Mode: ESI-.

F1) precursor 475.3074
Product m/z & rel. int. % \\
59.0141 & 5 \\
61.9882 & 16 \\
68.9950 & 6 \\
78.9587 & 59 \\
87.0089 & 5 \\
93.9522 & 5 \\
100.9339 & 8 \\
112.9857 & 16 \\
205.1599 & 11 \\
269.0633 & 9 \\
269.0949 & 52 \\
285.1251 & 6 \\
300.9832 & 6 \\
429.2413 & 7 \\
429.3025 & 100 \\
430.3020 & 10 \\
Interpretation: Best ion formula, uncertain: C28H43O6-. The spectrum may be mixed. It comes off at 3.6 min. Collision energy 28.

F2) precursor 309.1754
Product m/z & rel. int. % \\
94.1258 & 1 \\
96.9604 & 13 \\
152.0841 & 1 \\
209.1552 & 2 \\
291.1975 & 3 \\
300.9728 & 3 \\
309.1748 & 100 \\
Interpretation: [M-H]- of C14H30O5S; probably C12-ae1s (tentative), CCCCCCCCCCCCOCCOS(=O)(=O)O or a near isomer. Class: Organic sulfuric acids and derivatives. This scan alone may not settle the call. Confidence 0.75. It comes off at 3.6 min. Collision energy 28.
Possible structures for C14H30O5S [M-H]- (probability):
  C12-ae1s (tentative), CCCCCCCCCCCCOCCOS(=O)(=O)O 0.75
  other 0.25
Assigned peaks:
  96.9604 HO4S-
  152.0841 C9H12O2-•
  209.1552 C13H21O2-
  309.1748 C14H29O5S- precursor

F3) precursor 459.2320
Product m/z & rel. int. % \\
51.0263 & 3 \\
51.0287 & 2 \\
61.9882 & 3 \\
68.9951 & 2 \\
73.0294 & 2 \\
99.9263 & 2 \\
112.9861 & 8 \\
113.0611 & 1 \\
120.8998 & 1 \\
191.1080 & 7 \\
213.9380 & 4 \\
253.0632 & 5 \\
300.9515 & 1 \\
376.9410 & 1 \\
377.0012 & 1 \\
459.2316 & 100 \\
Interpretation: Fragments with one fitting formula: 113.0611 C6H9O2-, 73.0294 C3H5O2-. It comes off at 3.6 min. Collision energy 28.

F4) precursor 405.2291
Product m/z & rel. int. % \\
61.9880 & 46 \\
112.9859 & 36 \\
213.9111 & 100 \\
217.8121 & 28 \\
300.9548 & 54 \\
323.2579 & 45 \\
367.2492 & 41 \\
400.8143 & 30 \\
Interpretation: Best ion formula, uncertain: C23H33O6-. This ion alone may not settle the call. Some main peaks are unassigned, so the spectrum may be mixed. It comes off at 3.6 min. Collision energy 28.

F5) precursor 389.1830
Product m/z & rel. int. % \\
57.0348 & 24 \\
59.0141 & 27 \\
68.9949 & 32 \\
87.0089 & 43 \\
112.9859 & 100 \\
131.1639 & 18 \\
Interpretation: Fragments with one fitting formula: 87.0089 C3H3O3-, 59.0141 C2H3O2-, 57.0348 C3H5O-. The spectrum may be mixed. It comes off at 3.6 min. Collision energy 28.

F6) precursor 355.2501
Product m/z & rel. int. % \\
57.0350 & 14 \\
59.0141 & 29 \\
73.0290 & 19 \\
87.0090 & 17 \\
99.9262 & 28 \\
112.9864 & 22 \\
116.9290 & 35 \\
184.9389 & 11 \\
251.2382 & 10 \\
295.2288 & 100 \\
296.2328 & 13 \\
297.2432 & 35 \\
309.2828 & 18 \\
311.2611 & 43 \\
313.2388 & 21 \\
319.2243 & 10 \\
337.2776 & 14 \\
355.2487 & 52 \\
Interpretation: Neutral losses: CO2 to 311.2611, C2H4O2 to 295.2288. Fragments with one fitting formula: 87.0090 C3H3O3-, 73.0290 C3H5O2-, 59.0141 C2H3O2-, 57.0350 C3H5O-. The spectrum may be mixed. It comes off at 3.6 min. Collision energy 28.

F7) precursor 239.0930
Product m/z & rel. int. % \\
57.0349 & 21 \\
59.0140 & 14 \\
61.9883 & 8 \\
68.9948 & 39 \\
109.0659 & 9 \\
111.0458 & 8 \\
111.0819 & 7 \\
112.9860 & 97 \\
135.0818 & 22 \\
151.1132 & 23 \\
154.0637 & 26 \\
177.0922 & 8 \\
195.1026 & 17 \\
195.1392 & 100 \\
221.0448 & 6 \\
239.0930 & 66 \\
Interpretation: The ion is C12H15O5-. This scan alone may not settle the call. The spectrum may be mixed. It comes off at 3.6 min. Collision energy 28.

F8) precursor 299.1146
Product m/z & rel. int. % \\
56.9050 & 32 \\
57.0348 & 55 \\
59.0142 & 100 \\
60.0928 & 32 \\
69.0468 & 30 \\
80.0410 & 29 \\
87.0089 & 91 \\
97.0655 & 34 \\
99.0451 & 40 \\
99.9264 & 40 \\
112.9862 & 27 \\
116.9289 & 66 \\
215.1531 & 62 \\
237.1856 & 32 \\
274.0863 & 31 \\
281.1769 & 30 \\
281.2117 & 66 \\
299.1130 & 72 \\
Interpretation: Best ion formula, uncertain: C14H19O7-. This ion alone may not settle the call. The spectrum may be mixed. It comes off at 3.6 min. Collision energy 28.

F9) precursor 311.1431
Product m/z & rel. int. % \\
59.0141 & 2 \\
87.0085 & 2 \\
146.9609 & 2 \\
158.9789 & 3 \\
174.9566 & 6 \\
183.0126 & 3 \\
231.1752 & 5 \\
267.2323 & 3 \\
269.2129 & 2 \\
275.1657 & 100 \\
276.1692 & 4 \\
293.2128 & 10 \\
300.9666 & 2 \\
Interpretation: Best ion formula, uncertain: C17H24ClO3-. This ion alone may not settle the call. Confidence 0.75. The spectrum may be mixed. It comes off at 3.6 min. Collision energy 28.
Assigned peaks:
  231.1752 C16H23O- loss of CHClO2
  275.1657 C17H23O3- loss of HCl

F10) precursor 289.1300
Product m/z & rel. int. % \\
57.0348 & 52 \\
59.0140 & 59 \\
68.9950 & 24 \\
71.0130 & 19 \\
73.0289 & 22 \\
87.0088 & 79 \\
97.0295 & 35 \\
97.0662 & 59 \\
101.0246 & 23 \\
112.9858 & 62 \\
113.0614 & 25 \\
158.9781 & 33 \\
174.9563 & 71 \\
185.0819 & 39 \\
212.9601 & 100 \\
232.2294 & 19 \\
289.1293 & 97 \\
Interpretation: Best ion formula, uncertain: C13H21O7-. This scan alone may not settle the call. Confidence 0.71. It comes off at 3.7 min. Collision energy 28.
Assigned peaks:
  57.0348 C3H5O-
  59.0140 C2H3O2-
  71.0130 C3H3O2-
  73.0289 C3H5O2-
  87.0088 C3H3O3-
  97.0295 C5H5O2-
  97.0662 C6H9O-
  101.0246 C4H5O3-
  113.0614 C6H9O2-
  185.0819 C9H13O4-
  289.1293 C13H21O7- precursor

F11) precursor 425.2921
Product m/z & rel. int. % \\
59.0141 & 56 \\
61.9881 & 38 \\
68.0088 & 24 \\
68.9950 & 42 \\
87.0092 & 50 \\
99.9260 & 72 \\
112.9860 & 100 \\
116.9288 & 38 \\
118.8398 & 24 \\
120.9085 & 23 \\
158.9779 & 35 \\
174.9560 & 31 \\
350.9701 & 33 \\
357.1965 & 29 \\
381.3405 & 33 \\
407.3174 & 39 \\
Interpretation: Fragments with one fitting formula: 87.0092 C3H3O3-, 59.0141 C2H3O2-. The spectrum may be mixed. It comes off at 3.7 min. Collision energy 28.

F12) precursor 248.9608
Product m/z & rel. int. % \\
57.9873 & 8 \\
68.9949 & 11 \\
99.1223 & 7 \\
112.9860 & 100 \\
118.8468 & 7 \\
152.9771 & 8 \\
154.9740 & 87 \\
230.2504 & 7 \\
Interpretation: Likely inorganic or metal-containing ion. Confidence 0.80. It comes off at 3.7 min. Collision energy 28.

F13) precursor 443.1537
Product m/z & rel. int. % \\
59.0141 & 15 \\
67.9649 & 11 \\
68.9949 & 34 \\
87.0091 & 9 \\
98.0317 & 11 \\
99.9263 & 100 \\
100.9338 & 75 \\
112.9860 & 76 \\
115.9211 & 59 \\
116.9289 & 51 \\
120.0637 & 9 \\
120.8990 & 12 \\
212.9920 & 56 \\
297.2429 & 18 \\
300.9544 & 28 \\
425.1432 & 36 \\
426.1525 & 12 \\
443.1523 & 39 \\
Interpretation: Best ion formula, uncertain: C18H26F3O9-. This ion alone may not settle the call. Some main peaks are unassigned, so the spectrum may be mixed. It comes off at 3.7 min. Collision energy 28.

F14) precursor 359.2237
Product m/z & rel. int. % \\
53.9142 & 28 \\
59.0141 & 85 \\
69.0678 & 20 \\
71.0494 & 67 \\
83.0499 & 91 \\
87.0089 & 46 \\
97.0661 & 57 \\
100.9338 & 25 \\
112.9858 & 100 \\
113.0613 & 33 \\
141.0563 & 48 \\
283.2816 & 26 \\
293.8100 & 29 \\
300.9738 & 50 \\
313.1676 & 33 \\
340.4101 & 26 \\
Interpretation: Fragments with one fitting formula: 141.0563 C7H9O3-, 113.0613 C6H9O2-, 97.0661 C6H9O-, 87.0089 C3H3O3-, 59.0141 C2H3O2-. The spectrum may be mixed. It comes off at 3.7 min. Collision energy 28.

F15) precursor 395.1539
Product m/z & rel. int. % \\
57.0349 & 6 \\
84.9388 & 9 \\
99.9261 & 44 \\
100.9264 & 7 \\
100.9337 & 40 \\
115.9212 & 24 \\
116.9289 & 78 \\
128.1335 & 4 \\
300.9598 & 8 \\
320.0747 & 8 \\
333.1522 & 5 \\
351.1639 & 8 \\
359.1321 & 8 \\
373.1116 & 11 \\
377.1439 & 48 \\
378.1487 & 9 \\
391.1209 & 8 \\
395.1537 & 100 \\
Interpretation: Neutral losses: H2O to 377.1439, 2 H2O to 359.1321, CO2 to 351.1639. Fragments with one fitting formula: 57.0349 C3H5O-. It comes off at 3.8 min. Collision energy 28.

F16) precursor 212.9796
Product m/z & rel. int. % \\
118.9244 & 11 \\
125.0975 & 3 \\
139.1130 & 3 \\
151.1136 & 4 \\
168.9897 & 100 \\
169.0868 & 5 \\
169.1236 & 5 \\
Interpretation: [M-H]- of C4HF7O2; probably PFBA, O=C(O)C(F)(F)C(F)(F)C(F)(F)F or a near isomer. Class: Alkyl halides. Confidence 0.85. It comes off at 3.8 min. Collision energy 28.
Possible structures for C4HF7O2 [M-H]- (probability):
  PFBA, O=C(O)C(F)(F)C(F)(F)C(F)(F)F 0.49
  other 0.51
Assigned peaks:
  168.9897 C3F7- loss of CO2

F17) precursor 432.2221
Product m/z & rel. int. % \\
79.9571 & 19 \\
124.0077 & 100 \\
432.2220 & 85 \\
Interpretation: Candidate ion formulas, none certain: C24H34NO4S- (90% of fragment height). If right, neutral C24H35NO4S, [M-H]-. It comes off at 3.8 min. Collision energy 28.

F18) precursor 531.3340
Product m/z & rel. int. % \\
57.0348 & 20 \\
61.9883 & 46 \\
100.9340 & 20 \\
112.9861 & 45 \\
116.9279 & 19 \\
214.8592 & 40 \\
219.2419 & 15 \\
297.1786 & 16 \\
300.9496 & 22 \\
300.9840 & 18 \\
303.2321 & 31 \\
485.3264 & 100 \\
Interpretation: The ion is C31H47O7-. Some main peaks are unassigned, so the spectrum may be mixed. It comes off at 3.8 min. Collision energy 28.

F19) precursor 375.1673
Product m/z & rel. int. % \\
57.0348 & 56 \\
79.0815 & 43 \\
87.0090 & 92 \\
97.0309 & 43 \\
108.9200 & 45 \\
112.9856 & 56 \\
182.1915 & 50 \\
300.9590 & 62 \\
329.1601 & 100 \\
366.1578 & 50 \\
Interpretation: Best ion formula, uncertain: C17H27O9-. The spectrum may be mixed. It comes off at 3.8 min. Collision energy 28.

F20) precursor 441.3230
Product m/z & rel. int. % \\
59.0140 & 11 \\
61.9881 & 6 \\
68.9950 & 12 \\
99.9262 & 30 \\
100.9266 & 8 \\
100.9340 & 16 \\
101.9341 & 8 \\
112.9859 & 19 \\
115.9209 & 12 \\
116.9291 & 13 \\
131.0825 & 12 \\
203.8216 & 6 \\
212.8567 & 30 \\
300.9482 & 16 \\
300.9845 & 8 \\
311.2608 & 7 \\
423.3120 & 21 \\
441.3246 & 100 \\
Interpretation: Best ion formula, uncertain: C25H45O6-. This scan alone may not settle the call. Some main peaks are unassigned, so the spectrum may be mixed. The spectrum may be mixed. It comes off at 3.8 min. Collision energy 28.

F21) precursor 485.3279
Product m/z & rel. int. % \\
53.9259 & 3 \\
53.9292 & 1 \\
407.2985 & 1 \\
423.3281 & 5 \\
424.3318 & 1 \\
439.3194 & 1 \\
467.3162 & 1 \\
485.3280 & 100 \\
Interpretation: Best ion formula, uncertain: C30H45O5-. It comes off at 3.8 min. Collision energy 28.

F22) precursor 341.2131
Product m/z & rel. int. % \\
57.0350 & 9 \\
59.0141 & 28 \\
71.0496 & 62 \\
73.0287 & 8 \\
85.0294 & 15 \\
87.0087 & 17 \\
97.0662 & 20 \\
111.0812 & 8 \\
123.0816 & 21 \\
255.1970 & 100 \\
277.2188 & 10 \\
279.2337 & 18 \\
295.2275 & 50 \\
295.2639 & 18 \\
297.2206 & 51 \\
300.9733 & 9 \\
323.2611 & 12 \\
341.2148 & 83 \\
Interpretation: The ion is C22H29O3-. This scan alone may not settle the call. It comes off at 3.9 min. Collision energy 28.

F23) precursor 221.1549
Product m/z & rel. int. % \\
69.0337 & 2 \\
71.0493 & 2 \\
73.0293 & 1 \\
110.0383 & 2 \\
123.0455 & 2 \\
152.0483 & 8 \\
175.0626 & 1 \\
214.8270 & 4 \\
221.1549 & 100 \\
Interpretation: Best ion formula, uncertain: C14H21O2-. This scan alone may not settle the call. The spectrum may be mixed. It comes off at 3.9 min. Collision energy 28.

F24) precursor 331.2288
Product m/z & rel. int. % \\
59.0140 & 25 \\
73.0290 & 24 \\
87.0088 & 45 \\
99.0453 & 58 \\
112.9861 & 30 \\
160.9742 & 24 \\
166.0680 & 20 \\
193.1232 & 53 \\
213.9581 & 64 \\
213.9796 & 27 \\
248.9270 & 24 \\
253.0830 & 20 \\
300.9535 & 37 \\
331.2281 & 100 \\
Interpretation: The ion is C21H31O3-. This scan alone may not settle the call. The spectrum may be mixed. It comes off at 3.9 min. Collision energy 28.

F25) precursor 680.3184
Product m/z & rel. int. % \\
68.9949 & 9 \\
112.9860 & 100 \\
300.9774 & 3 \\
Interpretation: Best ion formula, uncertain: C32H52NNaO11P-. This ion alone may not settle the call. Confidence 0.69. It comes off at 3.9 min. Collision energy 28.
Assigned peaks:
  112.9860 C2H2NaO4-

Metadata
Sample origin: Mus musculus
Acquired on: Thermo Q Exactive HF hybrid Orbitrap
Run details: material: liver; medium: standard chow diet
Study: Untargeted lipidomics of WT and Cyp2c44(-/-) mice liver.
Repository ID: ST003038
